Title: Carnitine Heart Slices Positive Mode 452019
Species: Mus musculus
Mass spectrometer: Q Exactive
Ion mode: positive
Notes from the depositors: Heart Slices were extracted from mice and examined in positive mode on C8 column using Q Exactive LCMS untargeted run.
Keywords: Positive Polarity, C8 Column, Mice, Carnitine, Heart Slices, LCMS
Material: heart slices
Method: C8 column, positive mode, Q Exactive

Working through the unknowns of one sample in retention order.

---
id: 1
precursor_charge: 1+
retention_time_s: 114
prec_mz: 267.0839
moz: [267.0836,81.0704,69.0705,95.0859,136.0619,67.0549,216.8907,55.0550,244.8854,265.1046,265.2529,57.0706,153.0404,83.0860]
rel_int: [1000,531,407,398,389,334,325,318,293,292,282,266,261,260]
Low-mass fragments fit 95.0859 C7H11+, 83.0860 C6H11+, 81.0704 C6H9+, 69.0705 C5H9+, 67.0549 C5H7+, 57.0706 C4H9+, 55.0550 C4H7+. Formula: undetermined. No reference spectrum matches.

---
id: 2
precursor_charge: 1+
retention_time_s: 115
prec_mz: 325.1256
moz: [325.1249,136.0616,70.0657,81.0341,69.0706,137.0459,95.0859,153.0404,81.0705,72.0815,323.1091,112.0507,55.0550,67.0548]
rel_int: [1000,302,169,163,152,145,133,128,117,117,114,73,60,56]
Low-mass fragments fit 112.0507 C4H6N3O+, 95.0859 C7H11+, 81.0705 C6H9+, 81.0341 C5H5O+, 72.0815 C4H10N+, 70.0657 C4H8N+, 69.0706 C5H9+, 67.0548 C5H7+, 55.0550 C4H7+. Often a marker: 70.0657 (proline immonium); isomers are possible. Tentative formulas, best first: C12H17N6O5+, score 0.35. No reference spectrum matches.

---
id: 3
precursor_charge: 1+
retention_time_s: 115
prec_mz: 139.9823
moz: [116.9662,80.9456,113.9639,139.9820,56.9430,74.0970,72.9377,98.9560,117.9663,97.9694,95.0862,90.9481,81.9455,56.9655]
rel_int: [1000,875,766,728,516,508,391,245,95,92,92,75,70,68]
Likely inorganic or metal-containing ion. (p = 0.80)

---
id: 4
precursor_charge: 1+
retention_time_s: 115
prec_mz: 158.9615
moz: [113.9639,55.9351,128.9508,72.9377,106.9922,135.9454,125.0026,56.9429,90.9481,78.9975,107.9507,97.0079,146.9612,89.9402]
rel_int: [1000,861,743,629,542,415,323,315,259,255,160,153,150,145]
Likely inorganic or metal-containing ion. (p = 0.80)

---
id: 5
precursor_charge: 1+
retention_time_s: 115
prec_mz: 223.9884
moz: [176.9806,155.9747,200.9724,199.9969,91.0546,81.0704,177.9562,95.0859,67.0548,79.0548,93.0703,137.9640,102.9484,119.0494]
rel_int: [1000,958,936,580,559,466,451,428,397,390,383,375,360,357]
Likely inorganic or metal-containing ion. A better scan would help confirm this. (p = 0.78)

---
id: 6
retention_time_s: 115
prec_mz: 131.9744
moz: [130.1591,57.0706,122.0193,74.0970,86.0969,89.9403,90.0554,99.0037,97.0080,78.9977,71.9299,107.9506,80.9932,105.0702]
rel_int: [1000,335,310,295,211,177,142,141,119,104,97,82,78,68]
Formula: undetermined. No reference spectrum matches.

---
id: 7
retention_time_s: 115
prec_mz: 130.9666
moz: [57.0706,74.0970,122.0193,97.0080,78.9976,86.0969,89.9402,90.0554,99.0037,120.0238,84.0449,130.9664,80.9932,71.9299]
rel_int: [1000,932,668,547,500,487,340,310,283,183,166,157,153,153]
Reads as iron adduct ion (FeC2H5NO2+). A better scan would help confirm this. (p = 0.95)

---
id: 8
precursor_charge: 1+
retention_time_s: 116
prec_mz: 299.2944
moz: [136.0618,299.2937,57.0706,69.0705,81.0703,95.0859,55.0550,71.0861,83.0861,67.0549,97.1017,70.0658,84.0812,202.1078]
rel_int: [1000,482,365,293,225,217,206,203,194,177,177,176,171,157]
Low-mass fragments fit 97.1017 C7H13+, 95.0859 C7H11+, 84.0812 C5H10N+, 83.0861 C6H11+, 81.0703 C6H9+, 71.0861 C5H11+, 70.0658 C4H8N+, 69.0705 C5H9+, 67.0549 C5H7+, 57.0706 C4H9+, 55.0550 C4H7+. Often a marker: 84.0812 (lysine or pipecolate immonium), 70.0658 (proline immonium); isomers are possible. Formula: undetermined. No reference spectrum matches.

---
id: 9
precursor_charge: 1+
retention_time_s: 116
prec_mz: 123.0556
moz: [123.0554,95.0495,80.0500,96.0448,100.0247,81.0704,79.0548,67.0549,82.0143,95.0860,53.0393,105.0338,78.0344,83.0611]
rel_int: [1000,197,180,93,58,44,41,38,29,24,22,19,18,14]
Composition C6H7N2O+; not identified further.

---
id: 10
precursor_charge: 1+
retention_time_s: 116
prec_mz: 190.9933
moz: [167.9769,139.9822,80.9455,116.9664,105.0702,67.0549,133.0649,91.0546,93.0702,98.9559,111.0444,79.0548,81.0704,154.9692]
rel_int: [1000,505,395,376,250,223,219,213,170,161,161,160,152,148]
Likely inorganic or metal-containing ion. A better scan would help confirm this. (p = 0.78)

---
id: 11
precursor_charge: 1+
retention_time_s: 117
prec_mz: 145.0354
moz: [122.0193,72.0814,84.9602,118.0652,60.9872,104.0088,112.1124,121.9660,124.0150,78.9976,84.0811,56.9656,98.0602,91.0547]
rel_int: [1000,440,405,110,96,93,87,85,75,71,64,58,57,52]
Formula: undetermined. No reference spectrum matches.

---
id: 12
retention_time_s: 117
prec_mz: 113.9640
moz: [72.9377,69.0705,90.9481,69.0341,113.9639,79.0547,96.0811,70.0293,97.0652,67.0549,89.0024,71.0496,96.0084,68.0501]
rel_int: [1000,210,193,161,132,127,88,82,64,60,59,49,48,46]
Reads as iron adduct ion (FeC2H4NO+). A better scan would help confirm this. (p = 0.95)

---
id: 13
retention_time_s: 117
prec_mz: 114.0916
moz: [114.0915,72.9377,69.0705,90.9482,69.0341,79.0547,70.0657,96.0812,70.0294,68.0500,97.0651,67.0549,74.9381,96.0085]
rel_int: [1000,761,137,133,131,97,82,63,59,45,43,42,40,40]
C6H12NO+; most likely C6H11NO as [M+H]+. No structure assigned.

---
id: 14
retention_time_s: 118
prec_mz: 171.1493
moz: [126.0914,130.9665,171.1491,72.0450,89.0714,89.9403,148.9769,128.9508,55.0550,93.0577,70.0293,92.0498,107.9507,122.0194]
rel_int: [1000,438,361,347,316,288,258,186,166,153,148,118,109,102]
Best ion formula, uncertain: C9H19N2O+. (p = 0.56).
Assigned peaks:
  m/z 55.0550 C4H7+
  m/z 70.0293 C3H4NO+
  m/z 72.0450 C3H6NO+ loss of C6H13N
  m/z 89.0714 C3H9N2O+ loss of C6H10
  m/z 92.0498 C6H6N+ loss of C3H13NO
  m/z 93.0577 C6H7N+•
  m/z 126.0914 C7H12NO+ loss of C2H7N
  m/z 171.1491 C9H19N2O+ (precursor)

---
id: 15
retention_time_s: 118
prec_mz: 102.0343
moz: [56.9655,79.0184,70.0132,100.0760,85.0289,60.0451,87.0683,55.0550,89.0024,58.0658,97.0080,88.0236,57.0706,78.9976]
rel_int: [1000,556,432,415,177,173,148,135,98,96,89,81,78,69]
Formula: undetermined. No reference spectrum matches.
